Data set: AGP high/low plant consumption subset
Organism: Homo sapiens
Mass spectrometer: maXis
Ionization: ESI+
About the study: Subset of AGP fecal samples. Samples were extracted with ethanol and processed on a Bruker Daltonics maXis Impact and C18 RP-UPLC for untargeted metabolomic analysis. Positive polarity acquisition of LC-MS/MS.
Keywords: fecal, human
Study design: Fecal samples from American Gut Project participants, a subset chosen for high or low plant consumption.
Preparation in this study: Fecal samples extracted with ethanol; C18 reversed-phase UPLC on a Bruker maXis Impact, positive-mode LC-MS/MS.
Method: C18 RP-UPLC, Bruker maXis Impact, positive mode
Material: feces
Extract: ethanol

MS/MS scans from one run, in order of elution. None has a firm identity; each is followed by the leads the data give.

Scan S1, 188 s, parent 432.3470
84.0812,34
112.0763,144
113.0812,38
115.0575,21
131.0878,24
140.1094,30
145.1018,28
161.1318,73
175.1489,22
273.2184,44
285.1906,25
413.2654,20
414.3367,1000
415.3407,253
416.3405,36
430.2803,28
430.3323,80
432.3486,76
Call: Losses from the precursor: H2O to 414.3367. Small ions: 112.0763 C6H10NO+.

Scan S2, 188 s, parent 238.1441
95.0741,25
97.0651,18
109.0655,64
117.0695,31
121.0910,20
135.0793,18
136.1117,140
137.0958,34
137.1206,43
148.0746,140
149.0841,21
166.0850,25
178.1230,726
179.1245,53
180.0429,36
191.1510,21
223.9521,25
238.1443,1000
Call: C13H20NO3+; most likely C13H19NO3 as [M+H]+. No structure assigned. A better scan would help confirm this. (p = 0.82).
Annotated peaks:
109.0655 C7H9O+
117.0695 C9H9+
136.1117 C9H14N+
137.0958 C9H13O+
178.1230 C11H16NO+
238.1443 C13H20NO3+ precursor

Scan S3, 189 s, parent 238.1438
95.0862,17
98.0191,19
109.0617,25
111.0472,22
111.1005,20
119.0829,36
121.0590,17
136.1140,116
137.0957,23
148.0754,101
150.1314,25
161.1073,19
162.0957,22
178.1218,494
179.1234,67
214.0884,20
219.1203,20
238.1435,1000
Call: Ion formula C13H20NO3+; adduct and structure open. A better scan would help confirm this.

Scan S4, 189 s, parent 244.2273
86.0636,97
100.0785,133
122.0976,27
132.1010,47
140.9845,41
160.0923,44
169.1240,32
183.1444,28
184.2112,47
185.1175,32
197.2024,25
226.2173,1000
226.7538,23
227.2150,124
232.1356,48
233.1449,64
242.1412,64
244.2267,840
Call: Tentative composition C14H30NO2+. This ion alone may not settle the call. (p = 0.64).
Annotated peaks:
226.2173 C14H28NO+
244.2267 C14H30NO2+ precursor

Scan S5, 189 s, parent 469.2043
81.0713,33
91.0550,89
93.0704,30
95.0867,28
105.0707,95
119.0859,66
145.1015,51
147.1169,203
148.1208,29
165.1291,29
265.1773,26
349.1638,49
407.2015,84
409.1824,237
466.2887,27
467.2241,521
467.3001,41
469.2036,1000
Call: Small ions: 145.1015 C11H13+, 119.0859 C9H11+, 105.0707 C8H9+, 93.0704 C7H9+, 91.0550 C7H7+. Often a marker: 91.0550 (benzyl or tropylium); isomers are possible.

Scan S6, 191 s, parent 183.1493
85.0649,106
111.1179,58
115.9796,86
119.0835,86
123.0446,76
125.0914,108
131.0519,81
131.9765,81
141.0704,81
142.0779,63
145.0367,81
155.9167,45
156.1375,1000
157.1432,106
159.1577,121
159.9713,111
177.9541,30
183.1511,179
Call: Ion formula C10H19N2O+; adduct and structure open. A better scan would help confirm this.

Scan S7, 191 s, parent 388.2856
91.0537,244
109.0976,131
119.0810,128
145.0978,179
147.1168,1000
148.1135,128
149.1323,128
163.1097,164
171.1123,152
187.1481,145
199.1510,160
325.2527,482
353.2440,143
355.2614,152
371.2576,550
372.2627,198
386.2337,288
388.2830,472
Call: Tentative composition C24H38NO3+.

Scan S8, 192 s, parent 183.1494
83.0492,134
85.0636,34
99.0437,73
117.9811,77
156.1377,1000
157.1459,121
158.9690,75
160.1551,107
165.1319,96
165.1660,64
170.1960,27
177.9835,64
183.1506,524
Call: Ion formula C10H19N2O+; adduct and structure open. A better scan would help confirm this.

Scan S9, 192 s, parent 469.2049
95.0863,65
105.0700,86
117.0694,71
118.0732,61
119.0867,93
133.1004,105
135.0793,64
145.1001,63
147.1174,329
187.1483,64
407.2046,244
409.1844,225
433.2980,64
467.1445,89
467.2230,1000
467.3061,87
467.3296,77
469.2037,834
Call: Tentative composition C21H34NaO10+. This ion alone may not settle the call.

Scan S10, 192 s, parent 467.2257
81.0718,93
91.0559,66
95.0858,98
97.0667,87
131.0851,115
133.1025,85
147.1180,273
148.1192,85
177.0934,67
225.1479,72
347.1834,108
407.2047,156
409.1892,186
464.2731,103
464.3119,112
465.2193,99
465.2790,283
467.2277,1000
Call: Ion formula C22H36NaO9+; adduct and structure open. A better scan would help confirm this.

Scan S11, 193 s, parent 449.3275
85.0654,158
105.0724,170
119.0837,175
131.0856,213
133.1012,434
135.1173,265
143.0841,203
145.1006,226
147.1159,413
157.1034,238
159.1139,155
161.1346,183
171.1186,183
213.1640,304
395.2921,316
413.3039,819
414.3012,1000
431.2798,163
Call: Ion formula C27H45O5+; adduct and structure open.

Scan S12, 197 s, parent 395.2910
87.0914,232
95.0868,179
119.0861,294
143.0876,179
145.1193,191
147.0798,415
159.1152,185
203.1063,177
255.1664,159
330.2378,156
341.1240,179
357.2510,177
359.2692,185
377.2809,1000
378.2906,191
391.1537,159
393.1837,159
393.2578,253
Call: Losses from the precursor: H2O to 377.2809. Small ions: 119.0861 C9H11+.

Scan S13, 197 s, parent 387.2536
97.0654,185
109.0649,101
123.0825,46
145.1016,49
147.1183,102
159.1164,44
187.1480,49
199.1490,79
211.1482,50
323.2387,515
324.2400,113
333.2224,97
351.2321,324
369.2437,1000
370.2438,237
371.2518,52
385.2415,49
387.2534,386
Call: [M+H]+ of C24H34O4; a weak lead is 3,12-Dioxochol-4-en-24-oic Acid, CC(CCC(=O)O)C1CCC2C3CCC4=CC(=O)CCC4(C)C3CC(=O)C12C or something close to it. Class: Steroids and steroid derivatives. (p = 0.50).
Annotated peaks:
97.0654 C6H9O+
109.0649 C7H9O+
145.1016 C11H13+
147.1183 C11H15+
187.1480 C14H19+
199.1490 C15H19+
211.1482 C16H19+
323.2387 C23H31O+
333.2224 C24H29O+
369.2437 C24H33O3+
387.2534 C24H35O4+ precursor
Ranked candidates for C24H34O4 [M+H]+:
3,12-Dioxochol-4-en-24-oic Acid, CC(CCC(=O)O)C1CCC2C3CCC4=CC(=O)CCC4(C)C3CC(=O)C12C: 0.40
CC12CCC(=O)C=C1CCC1C2CCC2(C)C1C1CCC1C2(O)CCC(=O)O: 0.03
not listed: 0.57

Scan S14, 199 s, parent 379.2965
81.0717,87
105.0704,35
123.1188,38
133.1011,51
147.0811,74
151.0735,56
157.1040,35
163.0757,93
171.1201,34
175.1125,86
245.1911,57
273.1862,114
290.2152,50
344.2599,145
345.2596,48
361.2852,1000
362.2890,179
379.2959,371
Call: C22H39N2O3+; most likely C22H38N2O3 as [M+H]+. No structure assigned.

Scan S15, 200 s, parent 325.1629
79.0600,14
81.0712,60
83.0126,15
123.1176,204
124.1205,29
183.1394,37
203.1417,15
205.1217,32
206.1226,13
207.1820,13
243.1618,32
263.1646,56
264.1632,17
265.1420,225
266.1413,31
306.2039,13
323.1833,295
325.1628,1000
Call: C15H26NaO6+; most likely C15H26O6 as [M+Na]+. No structure assigned. This ion alone may not settle the call. (p = 0.85).
Annotated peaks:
81.0712 C6H9+
83.0126 C4H3O2+
123.1176 C9H15+
183.1394 C11H19O2+
203.1417 C12H20NaO+
205.1217 C11H18NaO2+
265.1420 C13H22NaO4+
325.1628 C15H26NaO6+ precursor

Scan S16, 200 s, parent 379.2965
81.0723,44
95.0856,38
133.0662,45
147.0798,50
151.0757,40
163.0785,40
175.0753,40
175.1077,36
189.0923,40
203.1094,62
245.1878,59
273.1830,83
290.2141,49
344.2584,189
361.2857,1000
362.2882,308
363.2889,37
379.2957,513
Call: C22H39N2O3+; most likely C22H38N2O3 as [M+H]+. No structure assigned. (p = 0.78).
Annotated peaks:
133.0662 C9H9O+
151.0757 C9H11O2+
175.0753 C11H11O2+
189.0923 C12H13O2+
245.1878 C12H25N2O3+
361.2857 C22H37N2O2+
379.2957 C22H39N2O3+ precursor

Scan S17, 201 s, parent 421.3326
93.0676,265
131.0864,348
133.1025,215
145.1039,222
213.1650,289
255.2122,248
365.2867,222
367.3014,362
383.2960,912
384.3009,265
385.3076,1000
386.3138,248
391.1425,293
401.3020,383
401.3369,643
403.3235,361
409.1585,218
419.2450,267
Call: Ion formula C26H45O4+; adduct and structure open. A better scan would help confirm this.

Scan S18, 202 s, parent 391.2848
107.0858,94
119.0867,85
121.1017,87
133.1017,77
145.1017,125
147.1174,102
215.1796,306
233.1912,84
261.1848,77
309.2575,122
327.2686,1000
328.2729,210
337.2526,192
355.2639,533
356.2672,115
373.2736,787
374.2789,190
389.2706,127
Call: [M+H]+ of C24H38O4; a weak lead is 12-Ketolithocholic acid, CC(CCC(=O)O)C1CCC2C3CCC4CC(O)CCC4(C)C3CC(=O)C12C or something close to it. (p = 0.52).
Annotated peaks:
107.0858 C8H11+
119.0867 C9H11+
121.1017 C9H13+
133.1017 C10H13+
145.1017 C11H13+
147.1174 C11H15+
215.1796 C16H23+
233.1912 C16H25O+
327.2686 C23H35O+
355.2639 C24H35O2+
Ranked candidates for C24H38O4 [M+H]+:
12-Ketolithocholic acid, CC(CCC(=O)O)C1CCC2C3CCC4CC(O)CCC4(C)C3CC(=O)C12C: 0.12
3beta-Hydroxy-11-oxo-5beta-cholan-24-oic Acid, CC(CCC(=O)O)C1CCC2C3CCC4CC(O)CCC4(C)C3C(=O)CC12C: 0.08
CC(CCC(=O)O)C1CCC2C3CCC4CCCCC4(C)C3C(=O)C(O)C12C: 0.04
3a,7k-chenodeoxy-cholic-acid, CC(CCC(=O)O)C1CCC2C3C(=O)CC4CC(O)CCC4(C)C3CCC12C: 0.04
not listed: 0.72

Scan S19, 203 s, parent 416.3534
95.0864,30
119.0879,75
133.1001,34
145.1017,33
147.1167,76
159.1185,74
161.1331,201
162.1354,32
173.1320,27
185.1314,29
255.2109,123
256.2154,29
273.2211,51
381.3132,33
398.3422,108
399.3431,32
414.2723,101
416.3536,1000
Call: Tentatively Tomatidine, CC1CCC2(NC1)OC1CC3C4CCC5CC(O)CCC5(C)C4CCC3(C)C1C2C (C27H45NO2, [M+H]+). Class: Steroids and steroid derivatives. A better scan would help confirm this. (p = 0.54).
Annotated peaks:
95.0864 C7H11+
145.1017 C11H13+
147.1167 C11H15+
161.1331 C12H17+
255.2109 C19H27+
398.3422 C27H44NO+
416.3536 C27H46NO2+ precursor
Ranked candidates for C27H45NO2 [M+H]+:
Tomatidine, CC1CCC2(NC1)OC1CC3C4CCC5CC(O)CCC5(C)C4CCC3(C)C1C2C: 0.54
Teinemine, CC1CCC(C(C)C2C(O)CC3C4CC=C5CC(O)CCC5(C)C4CCC32C)NC1: 0.06
not listed: 0.40

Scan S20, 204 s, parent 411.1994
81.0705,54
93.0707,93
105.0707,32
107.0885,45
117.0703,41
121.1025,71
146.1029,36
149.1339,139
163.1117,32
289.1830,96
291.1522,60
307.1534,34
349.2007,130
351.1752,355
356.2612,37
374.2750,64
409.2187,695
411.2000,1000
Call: Ion formula C19H32NaO8+; adduct and structure open. A better scan would help confirm this.

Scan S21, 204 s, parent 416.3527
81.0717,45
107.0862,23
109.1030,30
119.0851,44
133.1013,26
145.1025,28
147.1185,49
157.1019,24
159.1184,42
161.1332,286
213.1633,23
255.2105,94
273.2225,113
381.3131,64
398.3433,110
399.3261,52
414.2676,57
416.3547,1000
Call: Tentatively Tomatidine, CC1CCC2(NC1)OC1CC3C4CCC5CC(O)CCC5(C)C4CCC3(C)C1C2C (C27H45NO2, [M+H]+). A better scan would help confirm this. (p = 0.54).
Annotated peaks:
107.0862 C8H11+
119.0851 C9H11+
133.1013 C10H13+
145.1025 C11H13+
157.1019 C12H13+
159.1184 C12H15+
161.1332 C12H17+
273.2225 C19H29O+
398.3433 C27H44NO+
416.3547 C27H46NO2+ precursor
Ranked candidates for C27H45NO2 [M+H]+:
Tomatidine, CC1CCC2(NC1)OC1CC3C4CCC5CC(O)CCC5(C)C4CCC3(C)C1C2C: 0.54
Teinemine, CC1CCC(C(C)C2C(O)CC3C4CC=C5CC(O)CCC5(C)C4CCC32C)NC1: 0.09
C=C(CN)CCC1OC2CC3C4CCC5CC(O)CCC5(C)C4CCC3(C)C2C1C: 0.04
not listed: 0.33

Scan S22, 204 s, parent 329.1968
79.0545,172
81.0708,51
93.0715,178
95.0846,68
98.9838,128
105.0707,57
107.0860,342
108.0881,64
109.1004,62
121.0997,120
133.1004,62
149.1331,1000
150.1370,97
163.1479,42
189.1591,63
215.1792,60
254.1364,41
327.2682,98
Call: C17H29O6+; most likely C17H28O6 as [M+H]+. No structure assigned. A better scan would help confirm this. (p = 0.88).
Annotated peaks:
79.0545 C6H7+
81.0708 C6H9+
105.0707 C8H9+
107.0860 C8H11+
149.1331 C11H17+
163.1479 C12H19+

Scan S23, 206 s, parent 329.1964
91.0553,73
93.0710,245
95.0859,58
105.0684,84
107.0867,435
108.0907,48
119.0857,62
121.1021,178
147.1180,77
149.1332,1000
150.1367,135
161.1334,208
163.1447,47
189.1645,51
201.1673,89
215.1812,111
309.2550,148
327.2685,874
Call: Tentative composition C17H29O6+. (p = 0.83).
Annotated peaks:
91.0553 C7H7+
93.0710 C7H9+
95.0859 C7H11+
107.0867 C8H11+
119.0857 C9H11+
121.1021 C9H13+
147.1180 C11H15+
149.1332 C11H17+
161.1334 C12H17+
189.1645 C14H21+
215.1812 C16H23+
Ranked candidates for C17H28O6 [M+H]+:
2-(1-adamantylmethoxy)-6-(hydroxymethyl)oxane-3,4,5-triol, OCC1OC(OCC23CC4CC(CC(C4)C2)C3)C(O)C(O)C1O: 0.10
C=C(C)C1CC=C(C)C(COC2OC(CO)C(O)C(O)C2O)C1: 0.04
C=C(C)C1CC=C(CCOC2OC(CO)C(O)C(O)C2O)CC1: 0.04
not listed: 0.82

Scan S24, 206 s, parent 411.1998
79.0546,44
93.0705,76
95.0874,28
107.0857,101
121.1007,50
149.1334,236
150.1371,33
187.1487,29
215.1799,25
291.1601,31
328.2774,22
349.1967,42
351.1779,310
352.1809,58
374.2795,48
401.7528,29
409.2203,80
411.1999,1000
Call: C19H32NaO8+; most likely C19H32O8 as [M+Na]+. No structure assigned.

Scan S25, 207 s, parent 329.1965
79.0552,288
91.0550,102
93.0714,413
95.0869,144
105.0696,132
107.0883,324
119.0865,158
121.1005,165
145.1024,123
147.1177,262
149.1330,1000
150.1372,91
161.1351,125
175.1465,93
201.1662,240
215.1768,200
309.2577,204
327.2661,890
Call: Tentative composition C17H29O6+.
